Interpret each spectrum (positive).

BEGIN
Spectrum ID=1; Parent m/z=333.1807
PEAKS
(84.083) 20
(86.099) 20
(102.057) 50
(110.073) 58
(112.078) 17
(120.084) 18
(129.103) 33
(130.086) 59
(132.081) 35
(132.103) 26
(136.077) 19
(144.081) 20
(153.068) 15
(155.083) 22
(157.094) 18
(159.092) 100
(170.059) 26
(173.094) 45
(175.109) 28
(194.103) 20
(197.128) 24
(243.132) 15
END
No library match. Formula candidates: C18H25N2O4+, score 0.19. Small ions: 159.092 C10H11N2+, 144.081 C10H10N+, 136.077 C8H10NO+, 132.103 C6H14NO2+, 132.081 C9H10N+. Commonly read as 159.092 (tryptophan immonium), 136.077 (tyrosine immonium), though other structures fit. Retention 149 s.

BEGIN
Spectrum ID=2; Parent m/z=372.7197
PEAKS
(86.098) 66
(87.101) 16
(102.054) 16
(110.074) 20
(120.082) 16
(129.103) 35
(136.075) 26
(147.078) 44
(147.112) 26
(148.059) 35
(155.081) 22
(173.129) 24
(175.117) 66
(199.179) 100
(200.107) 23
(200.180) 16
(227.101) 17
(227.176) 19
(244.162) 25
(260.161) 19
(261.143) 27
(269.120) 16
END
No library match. Formula: undetermined. Small ions: 147.112 C6H15N2O2+, 129.103 C6H13N2O+, 120.082 C8H10N+, 102.054 C4H8NO2+, 86.098 C5H12N+. Commonly read as 120.082 (phenylalanine immonium), 86.098 (leucine or isoleucine immonium), though other structures fit. Retention 157 s.

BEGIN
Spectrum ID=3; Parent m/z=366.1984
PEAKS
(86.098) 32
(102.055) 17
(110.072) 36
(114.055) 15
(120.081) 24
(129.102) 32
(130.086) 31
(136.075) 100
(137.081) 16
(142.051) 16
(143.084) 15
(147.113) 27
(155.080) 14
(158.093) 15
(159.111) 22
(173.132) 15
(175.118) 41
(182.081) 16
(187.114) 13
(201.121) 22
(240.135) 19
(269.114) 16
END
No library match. Formula: undetermined. Small ions: 120.081 C8H10N+, 114.055 C5H8NO2+, 102.055 C4H8NO2+, 86.098 C5H12N+. Commonly read as 120.081 (phenylalanine immonium), 86.098 (leucine or isoleucine immonium), though other structures fit. Retention 160 s.

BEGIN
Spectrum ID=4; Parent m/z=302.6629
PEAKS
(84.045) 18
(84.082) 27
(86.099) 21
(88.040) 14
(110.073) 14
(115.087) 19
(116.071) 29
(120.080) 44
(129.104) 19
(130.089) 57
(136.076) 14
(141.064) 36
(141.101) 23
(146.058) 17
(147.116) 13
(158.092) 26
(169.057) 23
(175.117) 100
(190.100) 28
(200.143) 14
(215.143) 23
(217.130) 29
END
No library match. Formula: undetermined. Small ions: 88.040 C3H6NO2+, 84.082 C5H10N+, 84.045 C4H6NO+. Commonly read as 84.082 (lysine or pipecolate immonium), 84.045 (glutamate or glutamine fragment), though other structures fit. Retention 166 s.

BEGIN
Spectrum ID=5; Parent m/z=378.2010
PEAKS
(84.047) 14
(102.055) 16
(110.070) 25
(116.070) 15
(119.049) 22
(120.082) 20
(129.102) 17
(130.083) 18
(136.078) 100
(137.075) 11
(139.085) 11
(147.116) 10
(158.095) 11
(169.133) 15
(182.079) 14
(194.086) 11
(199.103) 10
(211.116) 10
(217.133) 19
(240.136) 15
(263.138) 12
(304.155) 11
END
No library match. Formula: undetermined. Small ions: 120.082 C8H10N+, 116.070 C5H10NO2+, 102.055 C4H8NO2+. Commonly read as 120.082 (phenylalanine immonium), though other structures fit. Retention 168 s.

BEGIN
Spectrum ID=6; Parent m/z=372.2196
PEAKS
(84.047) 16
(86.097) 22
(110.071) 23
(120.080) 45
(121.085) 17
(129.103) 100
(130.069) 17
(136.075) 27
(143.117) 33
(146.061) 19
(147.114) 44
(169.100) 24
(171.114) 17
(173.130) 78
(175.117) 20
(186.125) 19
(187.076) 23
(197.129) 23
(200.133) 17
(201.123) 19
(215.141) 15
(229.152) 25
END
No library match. Formula: undetermined. Small ions: 129.103 C6H13N2O+, 86.097 C5H12N+. Commonly read as 86.097 (leucine or isoleucine immonium), though other structures fit. Retention 180 s.

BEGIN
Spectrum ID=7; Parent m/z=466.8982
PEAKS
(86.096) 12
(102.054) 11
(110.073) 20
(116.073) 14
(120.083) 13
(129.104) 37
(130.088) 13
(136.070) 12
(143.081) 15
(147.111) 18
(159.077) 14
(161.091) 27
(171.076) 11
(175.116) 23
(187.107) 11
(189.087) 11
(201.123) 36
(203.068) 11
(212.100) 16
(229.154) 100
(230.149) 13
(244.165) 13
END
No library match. Formula: undetermined. Small ions: 161.091 C6H13N2O3+, 130.088 C6H12NO2+, 129.104 C6H13N2O+, 102.054 C4H8NO2+, 86.096 C5H12N+. Retention 180 s.

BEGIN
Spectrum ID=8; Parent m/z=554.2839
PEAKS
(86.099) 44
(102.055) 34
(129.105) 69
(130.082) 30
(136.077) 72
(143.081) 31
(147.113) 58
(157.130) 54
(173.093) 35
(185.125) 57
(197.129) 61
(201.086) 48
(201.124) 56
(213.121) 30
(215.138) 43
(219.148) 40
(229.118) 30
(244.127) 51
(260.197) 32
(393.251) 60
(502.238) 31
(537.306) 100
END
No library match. Formula: undetermined. Small ions: 136.077 C8H10NO+, 102.055 C4H8NO2+. Commonly read as 136.077 (tyrosine immonium), though other structures fit. Retention 188 s.

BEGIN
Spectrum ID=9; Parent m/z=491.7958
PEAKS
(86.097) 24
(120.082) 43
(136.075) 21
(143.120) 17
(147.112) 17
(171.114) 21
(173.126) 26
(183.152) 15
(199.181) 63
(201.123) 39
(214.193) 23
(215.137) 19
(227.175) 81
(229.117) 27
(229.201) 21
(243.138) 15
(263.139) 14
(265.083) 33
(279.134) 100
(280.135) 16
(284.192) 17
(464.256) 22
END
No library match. Formula: undetermined. Small ions: 147.112 C6H15N2O2+, 120.082 C8H10N+, 86.097 C5H12N+. Commonly read as 120.082 (phenylalanine immonium), 86.097 (leucine or isoleucine immonium), though other structures fit. Retention 199 s.

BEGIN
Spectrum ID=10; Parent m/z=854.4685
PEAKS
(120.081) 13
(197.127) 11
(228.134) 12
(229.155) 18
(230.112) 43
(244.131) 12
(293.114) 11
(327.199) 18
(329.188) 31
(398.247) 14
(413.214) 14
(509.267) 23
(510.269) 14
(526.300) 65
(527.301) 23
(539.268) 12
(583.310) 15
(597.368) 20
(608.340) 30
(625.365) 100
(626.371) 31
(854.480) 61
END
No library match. Formula: undetermined. Small ions: 120.081 C8H10N+. Retention 199 s.

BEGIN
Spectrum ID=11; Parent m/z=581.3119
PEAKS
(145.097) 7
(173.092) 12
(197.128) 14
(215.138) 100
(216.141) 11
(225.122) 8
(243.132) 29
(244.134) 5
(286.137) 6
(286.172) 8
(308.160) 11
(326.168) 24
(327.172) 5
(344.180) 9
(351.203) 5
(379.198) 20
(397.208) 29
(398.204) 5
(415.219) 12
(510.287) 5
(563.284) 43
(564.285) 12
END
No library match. Formula candidates: C23H45N6O11+, score 0.16. Small ions: 145.097 C6H13N2O2+. Retention 202 s.

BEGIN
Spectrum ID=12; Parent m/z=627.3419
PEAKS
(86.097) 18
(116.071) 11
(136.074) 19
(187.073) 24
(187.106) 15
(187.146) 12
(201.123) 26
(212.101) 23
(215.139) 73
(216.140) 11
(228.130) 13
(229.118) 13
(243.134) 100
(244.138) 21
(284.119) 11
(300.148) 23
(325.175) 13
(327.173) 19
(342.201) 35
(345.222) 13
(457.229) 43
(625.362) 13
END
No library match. Formula: undetermined. Small ions: 116.071 C5H10NO2+, 86.097 C5H12N+. Commonly read as 86.097 (leucine or isoleucine immonium), though other structures fit. Retention 205 s.

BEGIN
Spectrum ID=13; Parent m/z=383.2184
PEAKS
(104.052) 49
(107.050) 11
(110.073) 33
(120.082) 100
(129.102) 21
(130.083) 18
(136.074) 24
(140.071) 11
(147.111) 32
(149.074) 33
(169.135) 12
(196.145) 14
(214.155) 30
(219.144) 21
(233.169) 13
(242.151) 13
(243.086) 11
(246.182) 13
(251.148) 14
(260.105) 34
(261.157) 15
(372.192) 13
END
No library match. Formula: undetermined. Small ions: 169.135 C9H17N2O+, 120.082 C8H10N+. Commonly read as 120.082 (phenylalanine immonium), though other structures fit. Retention 207 s.

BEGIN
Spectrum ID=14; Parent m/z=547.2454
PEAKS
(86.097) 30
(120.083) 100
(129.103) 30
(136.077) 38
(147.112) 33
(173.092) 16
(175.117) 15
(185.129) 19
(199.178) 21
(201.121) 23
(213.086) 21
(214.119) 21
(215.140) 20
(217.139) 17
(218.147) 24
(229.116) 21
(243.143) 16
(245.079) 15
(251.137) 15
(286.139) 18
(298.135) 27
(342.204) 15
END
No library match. Formula: undetermined. Small ions: 136.077 C8H10NO+, 86.097 C5H12N+. Commonly read as 136.077 (tyrosine immonium), 86.097 (leucine or isoleucine immonium), though other structures fit. Retention 211 s.

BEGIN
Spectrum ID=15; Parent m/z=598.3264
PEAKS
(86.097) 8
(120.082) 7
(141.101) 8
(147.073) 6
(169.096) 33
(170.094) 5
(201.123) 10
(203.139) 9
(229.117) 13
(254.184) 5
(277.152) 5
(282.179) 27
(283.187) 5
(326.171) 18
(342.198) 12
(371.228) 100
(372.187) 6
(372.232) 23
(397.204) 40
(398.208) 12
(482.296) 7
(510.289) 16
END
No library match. Formula: undetermined. Small ions: 120.082 C8H10N+, 86.097 C5H12N+. Retention 211 s.

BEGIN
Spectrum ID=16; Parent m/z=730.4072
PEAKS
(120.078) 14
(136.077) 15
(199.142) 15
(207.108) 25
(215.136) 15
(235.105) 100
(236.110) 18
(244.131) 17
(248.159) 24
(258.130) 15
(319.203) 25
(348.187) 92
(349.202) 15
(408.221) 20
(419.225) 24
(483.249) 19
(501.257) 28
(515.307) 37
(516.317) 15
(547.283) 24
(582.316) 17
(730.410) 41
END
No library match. Formula: undetermined. Small ions: 136.077 C8H10NO+. Retention 212 s.

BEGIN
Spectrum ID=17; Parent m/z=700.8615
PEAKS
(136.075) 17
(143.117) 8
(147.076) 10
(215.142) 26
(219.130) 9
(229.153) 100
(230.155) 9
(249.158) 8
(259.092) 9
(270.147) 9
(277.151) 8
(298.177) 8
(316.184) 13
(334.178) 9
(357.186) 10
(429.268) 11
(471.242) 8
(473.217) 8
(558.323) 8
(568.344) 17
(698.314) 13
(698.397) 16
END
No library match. Formula: undetermined. Small ions: 147.076 C5H11N2O3+. Retention 222 s.

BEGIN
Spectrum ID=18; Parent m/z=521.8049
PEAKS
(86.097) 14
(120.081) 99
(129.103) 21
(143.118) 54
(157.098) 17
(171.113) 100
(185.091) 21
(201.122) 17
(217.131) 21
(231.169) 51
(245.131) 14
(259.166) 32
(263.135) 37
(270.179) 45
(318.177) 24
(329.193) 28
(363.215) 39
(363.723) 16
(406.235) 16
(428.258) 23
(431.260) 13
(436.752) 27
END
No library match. Formula: undetermined. Small ions: 129.103 C6H13N2O+, 120.081 C8H10N+, 86.097 C5H12N+. Commonly read as 120.081 (phenylalanine immonium), though other structures fit. Retention 225 s.

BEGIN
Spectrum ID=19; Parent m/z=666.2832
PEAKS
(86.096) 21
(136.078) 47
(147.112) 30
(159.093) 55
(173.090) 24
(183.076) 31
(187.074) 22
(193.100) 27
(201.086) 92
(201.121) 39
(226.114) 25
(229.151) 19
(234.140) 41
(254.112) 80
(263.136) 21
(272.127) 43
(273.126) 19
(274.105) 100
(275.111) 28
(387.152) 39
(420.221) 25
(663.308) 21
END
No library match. Formula: undetermined. Small ions: 147.112 C6H15N2O2+, 86.096 C5H12N+. Commonly read as 86.096 (leucine or isoleucine immonium), though other structures fit. Retention 226 s.

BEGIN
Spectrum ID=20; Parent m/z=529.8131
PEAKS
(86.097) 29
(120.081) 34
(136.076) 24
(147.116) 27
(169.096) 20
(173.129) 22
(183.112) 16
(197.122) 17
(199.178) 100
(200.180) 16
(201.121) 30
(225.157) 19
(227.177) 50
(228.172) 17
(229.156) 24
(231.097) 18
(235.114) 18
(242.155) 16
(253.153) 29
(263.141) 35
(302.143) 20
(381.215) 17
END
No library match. Formula: undetermined. Small ions: 120.081 C8H10N+, 86.097 C5H12N+. Commonly read as 120.081 (phenylalanine immonium), 86.097 (leucine or isoleucine immonium), though other structures fit. Retention 228 s.

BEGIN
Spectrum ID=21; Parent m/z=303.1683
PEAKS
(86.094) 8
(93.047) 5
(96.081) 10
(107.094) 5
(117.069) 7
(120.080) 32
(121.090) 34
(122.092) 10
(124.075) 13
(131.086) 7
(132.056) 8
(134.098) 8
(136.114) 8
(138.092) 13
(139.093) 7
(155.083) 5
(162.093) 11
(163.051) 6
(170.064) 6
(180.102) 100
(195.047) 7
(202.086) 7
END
C17H23N2O3+; most likely C17H22N2O3 as [M+H]+. No structure assigned. A better scan would help confirm this. Retention 229 s.
Fragment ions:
- 202.086: C12H12NO2+
- 180.102: C10H14NO2+
- 163.051: C8H7N2O2+
- 162.093: C10H12NO+
- 155.083: C7H11N2O2+
- 138.092: C8H12NO+
- 134.098: C9H12N+
- 131.086: C10H11+
- 124.075: C7H10NO+
- 120.080: C8H10N+
- 96.081: C6H10N+

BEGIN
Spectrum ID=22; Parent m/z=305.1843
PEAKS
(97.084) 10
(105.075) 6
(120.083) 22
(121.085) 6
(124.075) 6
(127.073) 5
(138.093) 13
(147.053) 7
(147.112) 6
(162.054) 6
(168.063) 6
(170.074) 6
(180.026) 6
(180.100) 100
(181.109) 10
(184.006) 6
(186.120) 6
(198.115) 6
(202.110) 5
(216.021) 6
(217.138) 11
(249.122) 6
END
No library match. Formula: undetermined. Small ions: 147.112 C6H15N2O2+. Retention 236 s.

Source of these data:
Species: Mus musculus
Instrument: maXis 4G
Study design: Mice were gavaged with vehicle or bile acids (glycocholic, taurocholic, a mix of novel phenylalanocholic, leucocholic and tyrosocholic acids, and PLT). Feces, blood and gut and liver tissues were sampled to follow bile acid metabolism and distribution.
Material: caecum
Treatment: vehicle
Extract: methanol-water (7:3)
Study: Bile acids gavage experiment
Accession: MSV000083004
